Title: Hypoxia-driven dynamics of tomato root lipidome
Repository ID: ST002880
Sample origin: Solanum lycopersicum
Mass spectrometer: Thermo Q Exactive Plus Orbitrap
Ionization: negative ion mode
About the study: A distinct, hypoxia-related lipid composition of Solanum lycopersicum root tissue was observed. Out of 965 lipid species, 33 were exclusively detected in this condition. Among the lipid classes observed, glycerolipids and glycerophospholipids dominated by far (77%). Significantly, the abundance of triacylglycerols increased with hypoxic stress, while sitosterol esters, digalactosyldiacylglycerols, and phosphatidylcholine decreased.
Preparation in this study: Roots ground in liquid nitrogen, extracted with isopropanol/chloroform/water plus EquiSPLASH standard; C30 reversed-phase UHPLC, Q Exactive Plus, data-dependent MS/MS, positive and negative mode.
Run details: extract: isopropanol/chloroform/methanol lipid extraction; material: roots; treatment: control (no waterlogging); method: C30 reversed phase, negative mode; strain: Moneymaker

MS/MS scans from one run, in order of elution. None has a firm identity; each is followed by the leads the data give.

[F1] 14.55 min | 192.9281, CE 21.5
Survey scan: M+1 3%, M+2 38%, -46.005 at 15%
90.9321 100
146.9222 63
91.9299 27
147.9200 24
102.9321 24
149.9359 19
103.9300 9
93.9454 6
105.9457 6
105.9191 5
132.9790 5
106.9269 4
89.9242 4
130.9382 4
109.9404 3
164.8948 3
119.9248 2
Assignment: Likely inorganic or metal-containing ion.

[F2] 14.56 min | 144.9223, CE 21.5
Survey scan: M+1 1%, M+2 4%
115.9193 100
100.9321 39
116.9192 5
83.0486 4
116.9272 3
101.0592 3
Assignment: Likely inorganic or metal-containing ion.

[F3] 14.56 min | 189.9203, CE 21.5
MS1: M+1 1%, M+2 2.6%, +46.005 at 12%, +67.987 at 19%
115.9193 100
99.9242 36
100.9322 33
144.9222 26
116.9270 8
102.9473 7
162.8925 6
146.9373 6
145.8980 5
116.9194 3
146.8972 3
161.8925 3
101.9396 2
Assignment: Likely inorganic or metal-containing ion.

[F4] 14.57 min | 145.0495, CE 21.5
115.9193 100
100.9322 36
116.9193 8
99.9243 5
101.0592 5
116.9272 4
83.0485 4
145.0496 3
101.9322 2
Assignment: Likely inorganic or metal-containing ion. The spectrum may be mixed.

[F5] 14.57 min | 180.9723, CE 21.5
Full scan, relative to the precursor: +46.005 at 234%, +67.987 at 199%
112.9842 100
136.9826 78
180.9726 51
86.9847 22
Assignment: Likely inorganic or metal-containing ion. A better scan would help confirm this.

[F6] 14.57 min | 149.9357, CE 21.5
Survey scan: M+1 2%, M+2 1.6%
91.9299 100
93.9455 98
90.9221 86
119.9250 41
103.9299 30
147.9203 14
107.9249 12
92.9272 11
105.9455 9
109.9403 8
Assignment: Likely inorganic or metal-containing ion.

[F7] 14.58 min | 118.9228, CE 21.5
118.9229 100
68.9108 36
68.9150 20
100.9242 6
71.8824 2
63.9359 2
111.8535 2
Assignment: Likely inorganic or metal-containing ion. A better scan would help confirm this.

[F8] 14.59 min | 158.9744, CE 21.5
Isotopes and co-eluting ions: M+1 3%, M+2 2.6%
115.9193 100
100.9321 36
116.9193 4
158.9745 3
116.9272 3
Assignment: Likely inorganic or metal-containing ion.

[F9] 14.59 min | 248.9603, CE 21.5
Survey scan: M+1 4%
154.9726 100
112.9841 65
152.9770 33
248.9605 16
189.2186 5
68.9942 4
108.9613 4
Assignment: Likely inorganic or metal-containing ion.

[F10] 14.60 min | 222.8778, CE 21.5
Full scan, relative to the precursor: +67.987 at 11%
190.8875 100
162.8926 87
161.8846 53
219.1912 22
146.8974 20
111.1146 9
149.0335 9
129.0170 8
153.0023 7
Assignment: Likely inorganic or metal-containing ion.

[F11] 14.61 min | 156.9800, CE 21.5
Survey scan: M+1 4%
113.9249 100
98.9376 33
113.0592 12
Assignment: Likely inorganic or metal-containing ion.

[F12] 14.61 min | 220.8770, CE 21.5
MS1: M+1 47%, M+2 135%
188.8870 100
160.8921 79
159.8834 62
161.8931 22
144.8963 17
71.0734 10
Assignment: Likely inorganic or metal-containing ion.

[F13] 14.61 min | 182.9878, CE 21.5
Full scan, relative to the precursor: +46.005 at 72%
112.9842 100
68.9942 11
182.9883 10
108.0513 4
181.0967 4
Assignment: Likely inorganic or metal-containing ion. A better scan would help confirm this.

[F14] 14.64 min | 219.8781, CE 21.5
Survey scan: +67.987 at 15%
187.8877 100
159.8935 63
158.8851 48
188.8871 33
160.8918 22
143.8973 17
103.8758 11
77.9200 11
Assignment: Likely inorganic or metal-containing ion.

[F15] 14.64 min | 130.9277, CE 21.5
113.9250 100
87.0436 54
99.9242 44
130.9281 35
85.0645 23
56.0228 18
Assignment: Likely inorganic or metal-containing ion. The spectrum may be mixed.

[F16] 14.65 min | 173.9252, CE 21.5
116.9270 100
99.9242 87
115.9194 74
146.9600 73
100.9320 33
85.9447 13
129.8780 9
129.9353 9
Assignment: Likely inorganic or metal-containing ion.

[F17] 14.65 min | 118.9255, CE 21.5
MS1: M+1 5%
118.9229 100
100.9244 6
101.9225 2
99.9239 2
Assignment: Likely inorganic or metal-containing ion.

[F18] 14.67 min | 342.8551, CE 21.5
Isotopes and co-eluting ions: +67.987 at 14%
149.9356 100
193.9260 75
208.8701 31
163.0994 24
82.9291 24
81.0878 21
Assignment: Likely inorganic or metal-containing ion. A better scan would help confirm this.

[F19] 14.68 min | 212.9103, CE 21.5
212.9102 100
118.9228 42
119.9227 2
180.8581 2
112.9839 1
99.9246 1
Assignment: Likely inorganic or metal-containing ion.
